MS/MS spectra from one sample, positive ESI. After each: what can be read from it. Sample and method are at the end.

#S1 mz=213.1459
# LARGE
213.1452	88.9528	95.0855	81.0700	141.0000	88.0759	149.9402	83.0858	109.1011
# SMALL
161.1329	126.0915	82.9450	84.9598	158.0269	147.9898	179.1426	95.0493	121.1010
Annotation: No confident match or formula. RT 98 s.

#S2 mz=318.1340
# LARGE
290.1017 [C15H16NO5+ (loss of C2H4)]	272.0918 [C15H14NO4+ (loss of C2H6O)]	291.1055	228.1021 [C14H14NO2+ (loss of C3H6O3)]	273.0950
# SMALL
200.1074 [C13H14NO+]	246.2438	93.0704	95.0694	99.0739	121.1388
Annotation: C17H20NO5+; most likely C17H19NO5 as [M+H]+. No structure assigned. Estimated probability 0.88. RT 98 s.

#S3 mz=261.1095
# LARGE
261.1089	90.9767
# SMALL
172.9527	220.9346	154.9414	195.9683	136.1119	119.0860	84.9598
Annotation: Reads as inorganic or metal-containing ion. Estimated probability 0.80. RT 100 s.

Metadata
Mass spectrometer: Q Exactive
This injection: run type: blank
Project: ONR RatStudy
Keywords: Sleep Deprivation
